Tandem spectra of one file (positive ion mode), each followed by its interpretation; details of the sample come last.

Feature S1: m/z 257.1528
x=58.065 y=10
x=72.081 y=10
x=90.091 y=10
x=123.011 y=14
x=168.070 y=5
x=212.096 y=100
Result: Fragments with one fitting formula: 90.091 C4H12NO+, 72.081 C4H10N+, 58.065 C3H8N+. RT 16.6 min.

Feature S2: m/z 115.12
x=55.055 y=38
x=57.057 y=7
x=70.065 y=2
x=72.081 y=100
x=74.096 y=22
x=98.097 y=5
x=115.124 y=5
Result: Unknown. RT 16.6 min.

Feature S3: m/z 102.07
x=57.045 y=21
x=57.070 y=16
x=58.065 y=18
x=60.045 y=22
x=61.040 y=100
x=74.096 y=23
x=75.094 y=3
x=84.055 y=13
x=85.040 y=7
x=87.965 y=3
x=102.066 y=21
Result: Not annotated. RT 16.6 min.

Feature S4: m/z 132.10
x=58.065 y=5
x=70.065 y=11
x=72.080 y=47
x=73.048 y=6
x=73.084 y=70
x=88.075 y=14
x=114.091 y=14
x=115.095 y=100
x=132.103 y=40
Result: Fragments with one fitting formula: 114.091 C6H12NO+, 88.075 C4H10NO+, 72.080 C4H10N+, 70.065 C4H8N+, 58.065 C3H8N+. RT 16.6 min.

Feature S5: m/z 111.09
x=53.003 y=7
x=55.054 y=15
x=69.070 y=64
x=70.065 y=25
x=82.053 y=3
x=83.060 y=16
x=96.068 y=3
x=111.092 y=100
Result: Fragments with one fitting formula: 83.060 C4H7N2+, 70.065 C4H8N+, 69.070 C5H9+, 55.054 C4H7+. RT 16.7 min.

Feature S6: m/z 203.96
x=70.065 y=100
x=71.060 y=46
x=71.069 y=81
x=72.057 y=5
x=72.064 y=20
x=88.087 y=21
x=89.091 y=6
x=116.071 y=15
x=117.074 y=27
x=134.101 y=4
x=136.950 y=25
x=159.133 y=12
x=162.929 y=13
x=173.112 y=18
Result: Unknown. RT 16.7 min.

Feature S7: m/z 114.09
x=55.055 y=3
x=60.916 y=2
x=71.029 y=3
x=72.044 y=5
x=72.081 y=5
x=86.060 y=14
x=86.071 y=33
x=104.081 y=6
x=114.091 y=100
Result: Fragments with one fitting formula: 86.071 C3H8N3+, 86.060 C4H8NO+, 72.081 C4H10N+, 72.044 C3H6NO+, 55.055 C4H7+. RT 16.7 min.

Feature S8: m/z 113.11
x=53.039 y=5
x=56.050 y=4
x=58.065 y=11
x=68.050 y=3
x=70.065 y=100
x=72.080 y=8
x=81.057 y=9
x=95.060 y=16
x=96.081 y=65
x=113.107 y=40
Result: Unassigned. RT 16.7 min.

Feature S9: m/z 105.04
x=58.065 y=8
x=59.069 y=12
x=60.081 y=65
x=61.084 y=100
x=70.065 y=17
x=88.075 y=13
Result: No annotation. RT 16.7 min.

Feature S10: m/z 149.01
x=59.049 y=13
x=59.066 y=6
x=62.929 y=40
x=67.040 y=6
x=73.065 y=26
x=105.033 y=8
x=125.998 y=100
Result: Not annotated. RT 16.7 min.

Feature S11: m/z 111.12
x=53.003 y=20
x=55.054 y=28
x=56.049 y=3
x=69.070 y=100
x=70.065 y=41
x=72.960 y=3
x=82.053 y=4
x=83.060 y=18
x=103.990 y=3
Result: Unknown. RT 16.7 min.

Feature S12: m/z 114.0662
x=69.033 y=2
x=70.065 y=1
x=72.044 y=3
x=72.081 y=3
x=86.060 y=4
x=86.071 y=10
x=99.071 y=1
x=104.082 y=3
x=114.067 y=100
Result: Fragments with one fitting formula: 86.071 C3H8N3+, 86.060 C4H8NO+, 72.044 C3H6NO+, 70.065 C4H8N+, 69.033 C4H5O+. RT 16.7 min.

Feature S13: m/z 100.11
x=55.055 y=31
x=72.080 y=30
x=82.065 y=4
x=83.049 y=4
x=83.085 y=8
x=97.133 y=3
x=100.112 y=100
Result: Fragments with one fitting formula: 83.085 C6H11+, 72.080 C4H10N+. RT 16.8 min.

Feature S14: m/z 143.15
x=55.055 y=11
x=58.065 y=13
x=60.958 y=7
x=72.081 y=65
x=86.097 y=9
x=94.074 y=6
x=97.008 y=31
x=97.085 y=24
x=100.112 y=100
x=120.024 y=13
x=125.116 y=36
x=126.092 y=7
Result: Possibly a dimer of the ion at 72.081. RT 16.8 min.

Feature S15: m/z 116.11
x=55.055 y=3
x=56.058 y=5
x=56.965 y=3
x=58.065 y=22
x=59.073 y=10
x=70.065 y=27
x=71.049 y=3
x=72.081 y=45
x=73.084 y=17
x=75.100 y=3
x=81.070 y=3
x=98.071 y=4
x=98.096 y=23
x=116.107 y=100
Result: No confident match or formula. RT 16.8 min.

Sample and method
Organism or sample type: Homo sapiens
Instrument: Q Exactive
Extract: chloroform/methanol/water (1:3:1)
Material: urine
Method: pHILIC, Q Exactive, positive mode MS/MS
Smoking: ExSmoker
Clinical group: resistant hypertension patients
Data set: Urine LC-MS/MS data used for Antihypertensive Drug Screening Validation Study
